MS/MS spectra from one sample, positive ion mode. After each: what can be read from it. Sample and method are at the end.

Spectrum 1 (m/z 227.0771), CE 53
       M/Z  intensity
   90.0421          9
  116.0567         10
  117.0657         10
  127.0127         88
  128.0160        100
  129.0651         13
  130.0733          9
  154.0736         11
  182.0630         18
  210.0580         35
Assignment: No confident formula. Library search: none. The spectrum may be mixed. Retention time: 136 s.

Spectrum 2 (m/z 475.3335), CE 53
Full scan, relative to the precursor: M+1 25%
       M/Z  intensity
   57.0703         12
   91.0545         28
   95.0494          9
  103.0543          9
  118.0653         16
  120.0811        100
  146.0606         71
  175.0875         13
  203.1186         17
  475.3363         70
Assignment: No confident formula. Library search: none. Retention time: 114 s.

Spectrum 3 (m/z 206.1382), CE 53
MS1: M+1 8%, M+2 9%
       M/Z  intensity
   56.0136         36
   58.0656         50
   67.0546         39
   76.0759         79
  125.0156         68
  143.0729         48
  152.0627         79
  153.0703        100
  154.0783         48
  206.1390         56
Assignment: Composition C9H20NO4+; not identified further. A better scan would help confirm this. Much of the strong signal is not assigned to this ion. Retention time: 97 s.

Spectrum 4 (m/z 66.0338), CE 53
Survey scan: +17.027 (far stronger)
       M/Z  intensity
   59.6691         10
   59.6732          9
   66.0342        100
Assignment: Ion formula probably C4H4N+. This ion alone may not settle the call. Retention time: 21 s.

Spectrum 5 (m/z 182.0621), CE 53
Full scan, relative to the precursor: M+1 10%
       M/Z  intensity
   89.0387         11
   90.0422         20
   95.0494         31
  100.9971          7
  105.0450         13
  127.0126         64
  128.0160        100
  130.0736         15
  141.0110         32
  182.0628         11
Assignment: No confident formula. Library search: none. Retention time: 136 s.

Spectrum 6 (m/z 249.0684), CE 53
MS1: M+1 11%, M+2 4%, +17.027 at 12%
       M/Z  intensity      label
   55.0184         16 C3H3O+ (C9H10N2OS lost)
   89.0388         21 C7H5+ (C5H8N2O2S lost)
  116.0496         39 C8H6N+ (C4H7NO2S lost)
  134.0605          8 C8H8NO+ (C4H5NOS lost)
  142.0531          9
  143.0609         26 C9H7N2+ (C3H6O2S lost)
  161.0716         31 C9H9N2O+ (C3H4OS lost)
  177.0486        100 C9H9N2S+ (C3H4O2 lost)
  192.0127          9 C9H6NO2S+ (C3H7N lost)
  249.0699         32 precursor
Assignment: [M+H]+ of C12H12N2O2S; best candidate, uncertain: N#Cc1cc2c(nc1SCCC(=O)O)CCC2. Confidence 0.52. Retention time: 73 s.
Ranked candidates for C12H12N2O2S [M+H]+: N#Cc1cc2c(nc1SCCC(=O)O)CCC2 0.52 | something else 0.48

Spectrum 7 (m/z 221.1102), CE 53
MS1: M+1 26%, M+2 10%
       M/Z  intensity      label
  102.0466         17   C8H6+•
  115.0546         58 C9H7+ (C3H10N2S lost)
  125.0158         26
  128.0624         44  C10H8+•
  141.0703        100 C11H9+ (CH8N2S lost)
  142.0782         52 C11H10+•
  152.0624         29
  163.0313         23
  177.0471         30
  205.0420         20
Assignment: Ion formula probably C12H17N2S+. This spectrum alone may not be enough to confirm it. Confidence 0.55. Retention time: 90 s.
Ranked candidates for C12H16N2S [M+H]+: Xylazine, Cc1cccc(C)c1NC1=NCCCS1 0.35 | something else 0.65

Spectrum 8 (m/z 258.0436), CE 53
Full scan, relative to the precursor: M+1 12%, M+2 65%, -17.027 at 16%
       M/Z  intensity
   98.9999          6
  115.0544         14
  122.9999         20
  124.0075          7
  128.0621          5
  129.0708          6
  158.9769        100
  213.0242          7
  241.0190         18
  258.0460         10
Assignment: Ion formula probably C13H14ClKN+. This ion alone may not settle the call. Much of the strong signal is not assigned to this ion. Retention time: 77 s.

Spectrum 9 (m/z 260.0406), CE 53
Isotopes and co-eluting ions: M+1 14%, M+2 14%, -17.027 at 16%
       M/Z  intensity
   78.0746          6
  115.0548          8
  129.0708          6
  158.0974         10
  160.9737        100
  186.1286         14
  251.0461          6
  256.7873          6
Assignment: No confident formula. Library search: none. Retention time: 77 s.

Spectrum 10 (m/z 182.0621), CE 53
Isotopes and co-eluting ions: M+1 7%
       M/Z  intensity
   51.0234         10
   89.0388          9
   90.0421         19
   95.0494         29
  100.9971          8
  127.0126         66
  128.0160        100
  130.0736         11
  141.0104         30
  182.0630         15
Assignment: No confident formula. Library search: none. Retention time: 114 s.

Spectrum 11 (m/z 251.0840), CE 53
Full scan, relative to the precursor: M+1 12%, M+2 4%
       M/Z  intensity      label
   55.0183         73 C3H3O+ (C9H12N2OS lost)
   91.0545         19 C7H7+ (C5H8N2O2S lost)
   95.0494         15 C6H7O+ (C6H8N2OS lost)
  104.0166         27 C3H6NOS+ (C9H9NO lost)
  121.0651         24 C8H9O+ (C4H6N2OS lost)
  146.0605         18 C9H8NO+ (C3H7NOS lost)
  147.0681         15 C9H9NO+•
  180.0481         22 C9H10NOS+ (C3H5NO lost)
  197.0748         63 C9H13N2OS+ (C3H2O lost)
  251.0854        100 precursor
Assignment: Ion formula probably C12H15N2O2S+. Confidence 0.71. Retention time: 97 s.
Ranked candidates for C12H14N2O2S [M+H]+: Cc1cc(O)cc(C)c1N=C1NC(=O)CCS1 (in silico) 0.08 | Cc1ccc(O)c(C)c1NC1=NC(=O)CCS1 (in silico) 0.05 | something else 0.87

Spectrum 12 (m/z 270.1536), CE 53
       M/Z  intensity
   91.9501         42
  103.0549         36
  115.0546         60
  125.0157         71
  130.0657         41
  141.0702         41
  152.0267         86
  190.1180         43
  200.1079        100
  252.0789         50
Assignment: Ion formula probably C10H24NO7+. A better scan would help confirm this. Much of the strong signal is not assigned to this ion. The spectrum may be mixed. Retention time: 93 s.

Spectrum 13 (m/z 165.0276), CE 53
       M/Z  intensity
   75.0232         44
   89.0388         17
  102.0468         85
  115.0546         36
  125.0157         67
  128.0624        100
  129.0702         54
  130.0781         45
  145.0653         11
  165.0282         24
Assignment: Likely formula C10H7Cl ([M+H]+, ion C10H8Cl+). The selected precursor is its M+2 isotope peak. Confidence 0.88. The spectrum may be mixed. Retention time: 136 s.

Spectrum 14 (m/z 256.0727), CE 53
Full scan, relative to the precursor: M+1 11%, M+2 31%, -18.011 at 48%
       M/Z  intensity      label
   55.0548         69    C4H7+
  115.0545         78 C9H7+ (C3H8ClNO3 lost)
  125.0157         39 C7H6Cl+ (C5H9NO3 lost)
  128.0626         47  C10H8+•
  137.0160         32 C8H6Cl+ (C4H9NO3 lost)
  138.0108         37 C7H5ClN+ (C5H10O3 lost)
  141.0701         97 C11H9+ (CH6ClNO3 lost)
  142.0779        100 C11H10+•
  220.0519         44
  256.0724         47 precursor
Assignment: Ion formula probably C12H15ClNO3+. This ion alone may not settle the call. Confidence 0.63. Retention time: 81 s.

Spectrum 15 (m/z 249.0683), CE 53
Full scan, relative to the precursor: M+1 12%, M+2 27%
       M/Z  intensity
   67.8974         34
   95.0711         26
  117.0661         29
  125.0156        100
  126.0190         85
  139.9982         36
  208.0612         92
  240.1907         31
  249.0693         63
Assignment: Composition C12H13N2O2S+; not identified further. A better scan would help confirm this. Much of the strong signal is not assigned to this ion. Retention time: 96 s.

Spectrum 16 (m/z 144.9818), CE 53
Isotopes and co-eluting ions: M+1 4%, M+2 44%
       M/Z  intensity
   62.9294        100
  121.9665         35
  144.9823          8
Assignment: Reads as inorganic or metal-containing ion. Confidence 0.80. Retention time: 25 s.

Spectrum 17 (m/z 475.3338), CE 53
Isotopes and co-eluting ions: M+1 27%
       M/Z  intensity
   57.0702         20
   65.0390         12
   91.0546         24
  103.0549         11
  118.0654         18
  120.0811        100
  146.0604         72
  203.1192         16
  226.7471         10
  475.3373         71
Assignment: Ranked ion formulas (unconfirmed): C28H47N2O2S+ (82% of fragment height). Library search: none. Retention time: 152 s.

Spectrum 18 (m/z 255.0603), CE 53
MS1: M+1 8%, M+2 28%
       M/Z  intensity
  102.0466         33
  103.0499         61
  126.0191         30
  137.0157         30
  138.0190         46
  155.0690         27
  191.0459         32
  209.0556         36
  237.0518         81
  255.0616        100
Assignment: Neutral losses: H2O to 237.0518, CH2O2 to 209.0556, CH2O2 + H2O to 191.0459, C5H7NO3 to 126.0191. No confident formula. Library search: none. Retention time: 84 s.

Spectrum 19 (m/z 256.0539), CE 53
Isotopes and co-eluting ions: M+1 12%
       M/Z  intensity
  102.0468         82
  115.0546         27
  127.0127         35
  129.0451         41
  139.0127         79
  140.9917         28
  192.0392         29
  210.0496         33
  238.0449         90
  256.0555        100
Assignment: Neutral losses: H2O to 238.0449, CH2O2 to 210.0496, CH2O2 + H2O to 192.0392, C5H7NO3 to 127.0127. No confident formula. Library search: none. Retention time: 84 s.

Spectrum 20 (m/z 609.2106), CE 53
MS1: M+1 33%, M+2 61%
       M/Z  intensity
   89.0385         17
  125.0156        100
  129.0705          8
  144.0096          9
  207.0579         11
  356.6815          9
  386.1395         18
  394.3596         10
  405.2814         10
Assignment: No confident formula. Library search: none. Retention time: 110 s.

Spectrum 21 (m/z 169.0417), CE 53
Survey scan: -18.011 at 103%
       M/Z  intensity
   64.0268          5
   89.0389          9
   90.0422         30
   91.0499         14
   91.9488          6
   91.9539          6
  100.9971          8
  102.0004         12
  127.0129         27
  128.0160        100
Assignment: Ion formula probably C9H10ClO+. This ion alone may not settle the call. Much of the strong signal is not assigned to this ion. Retention time: 136 s.

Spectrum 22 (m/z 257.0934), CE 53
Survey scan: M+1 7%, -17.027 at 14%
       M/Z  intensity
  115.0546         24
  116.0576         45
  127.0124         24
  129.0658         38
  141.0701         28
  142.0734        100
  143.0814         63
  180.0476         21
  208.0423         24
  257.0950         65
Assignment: No confident formula. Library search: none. Retention time: 70 s.

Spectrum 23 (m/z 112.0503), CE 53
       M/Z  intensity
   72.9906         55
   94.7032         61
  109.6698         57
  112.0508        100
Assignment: Ion formula probably C4H6N3O+. This ion alone may not settle the call. Much of the strong signal is not assigned to this ion. Retention time: 22 s.

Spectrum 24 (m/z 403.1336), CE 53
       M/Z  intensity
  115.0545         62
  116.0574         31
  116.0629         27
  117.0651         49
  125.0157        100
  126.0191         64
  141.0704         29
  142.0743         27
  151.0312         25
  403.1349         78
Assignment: No confident formula. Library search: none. Retention time: 159 s.

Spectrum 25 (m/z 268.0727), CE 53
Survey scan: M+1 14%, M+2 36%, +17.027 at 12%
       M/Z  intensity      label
  106.0847         22
  115.0548         35 C9H7+ (C4H8ClNO3 lost)
  125.0154        100 C7H6Cl+ (C6H9NO3 lost)
  128.0627         29  C10H8+•
  141.0704         94 C11H9+ (C2H6ClNO3 lost)
  142.0785         32 C11H10+•
  169.0647         24 C12H9O+ (CH6ClNO2 lost)
  205.0422         30 C12H10ClO+ (CH5NO2 lost)
  223.0535         23 C12H12ClO2+ (CH3NO lost)
  268.0764         28 precursor
Assignment: Ion formula probably C13H15ClNO3+. A better scan would help confirm this. Confidence 0.81. Retention time: 63 s.

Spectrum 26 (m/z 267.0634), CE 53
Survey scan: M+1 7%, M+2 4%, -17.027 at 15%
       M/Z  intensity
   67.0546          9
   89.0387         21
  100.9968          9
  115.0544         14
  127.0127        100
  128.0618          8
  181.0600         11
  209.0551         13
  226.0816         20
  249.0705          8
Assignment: No confident formula. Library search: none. Retention time: 94 s.

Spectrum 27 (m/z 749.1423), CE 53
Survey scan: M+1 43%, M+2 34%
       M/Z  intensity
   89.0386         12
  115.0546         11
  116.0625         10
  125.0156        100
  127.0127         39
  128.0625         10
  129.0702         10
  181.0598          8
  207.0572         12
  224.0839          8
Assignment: No confident formula. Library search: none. Retention time: 139 s.

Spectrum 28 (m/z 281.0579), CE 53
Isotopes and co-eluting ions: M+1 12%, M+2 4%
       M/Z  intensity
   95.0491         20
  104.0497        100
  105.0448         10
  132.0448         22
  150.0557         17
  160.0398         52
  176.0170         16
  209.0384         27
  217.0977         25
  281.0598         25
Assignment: Ranked ion formulas (unconfirmed): C12H13N2O4S+ (93% of fragment height). Top candidate: [M+H]+ of C12H12N2O4S. Under C12H13N2O4S+: fragment formulas: 217.0977 C12H13N2O2+, 209.0384 C9H9N2O2S+, 176.0170 C9H6NOS+, 160.0398 C9H6NO2+, 150.0557 C8H8NO2+, 132.0448 C8H6NO+, 105.0448 C6H5N2+, 104.0497 C7H6N+, 95.0491 C6H7O+. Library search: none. Retention time: 94 s.

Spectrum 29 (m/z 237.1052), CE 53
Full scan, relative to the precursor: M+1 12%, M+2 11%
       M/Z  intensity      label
   56.0499         34 C3H6N+ (C9H11NOS lost)
   84.0810        100 C5H10N+ (C7H7NOS lost)
  115.0546         56 C9H7+ (C3H10N2OS lost)
  125.0159         40
  128.0628         37  C10H8+•
  134.0970         90 C9H12N+ (C3H5NOS lost)
  141.0703         97 C11H9+ (CH8N2OS lost)
  142.0784         65 C11H10+•
  177.0468         36
  205.0419         32
Assignment: Likely formula C12H16N2OS ([M+H]+, ion C12H17N2OS+). A better scan would help confirm this. Confidence 0.84. Retention time: 87 s.

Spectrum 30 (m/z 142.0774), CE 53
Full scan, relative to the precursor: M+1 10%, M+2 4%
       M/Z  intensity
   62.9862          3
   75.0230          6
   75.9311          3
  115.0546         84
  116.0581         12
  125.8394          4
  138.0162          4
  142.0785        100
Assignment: Ranked ion formulas (unconfirmed): C6H9FN3+ (52% of fragment height). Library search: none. Retention time: 84 s.

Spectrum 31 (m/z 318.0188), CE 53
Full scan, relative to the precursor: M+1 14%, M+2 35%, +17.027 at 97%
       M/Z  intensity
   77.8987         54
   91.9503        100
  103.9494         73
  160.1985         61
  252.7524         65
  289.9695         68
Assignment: Reads as inorganic or metal-containing ion. Confidence 0.65. Retention time: 140 s.

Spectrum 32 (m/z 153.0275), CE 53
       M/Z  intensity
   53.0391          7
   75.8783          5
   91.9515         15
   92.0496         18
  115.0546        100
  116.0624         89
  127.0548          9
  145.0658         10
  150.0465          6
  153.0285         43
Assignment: Composition C9H8Cl+; not identified further. The selected precursor is its M+2 isotope peak. Confidence 0.91. The spectrum may be mixed. Retention time: 130 s.

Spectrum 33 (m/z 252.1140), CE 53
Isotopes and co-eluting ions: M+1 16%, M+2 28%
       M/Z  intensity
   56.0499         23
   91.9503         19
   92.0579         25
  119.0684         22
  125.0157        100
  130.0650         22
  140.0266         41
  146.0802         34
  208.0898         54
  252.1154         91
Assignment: Ranked ion formulas (unconfirmed): C14H19ClNO+ (62% of fragment height). Top candidate: [M+H]+ of C14H18ClNO. Under C14H19ClNO+: fragment formulas: 208.0898 C12H15ClN+, 140.0266 C7H7ClN+, 130.0650 C9H8N+, 125.0157 C7H6Cl+, 56.0499 C3H6N+. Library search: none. Retention time: 70 s.

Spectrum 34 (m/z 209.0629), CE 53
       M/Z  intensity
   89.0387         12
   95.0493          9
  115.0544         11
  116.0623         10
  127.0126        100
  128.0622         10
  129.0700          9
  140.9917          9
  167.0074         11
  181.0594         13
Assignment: No confident formula. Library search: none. The spectrum may be mixed. Retention time: 123 s.

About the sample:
Species: Rattus norvegicus
Mass spectrometer: Thermo Q Exactive Orbitrap
Treatment: vehicle (saline)
Material: serum
Health: control (group housed)
Time: 3 weeks treatment
Sample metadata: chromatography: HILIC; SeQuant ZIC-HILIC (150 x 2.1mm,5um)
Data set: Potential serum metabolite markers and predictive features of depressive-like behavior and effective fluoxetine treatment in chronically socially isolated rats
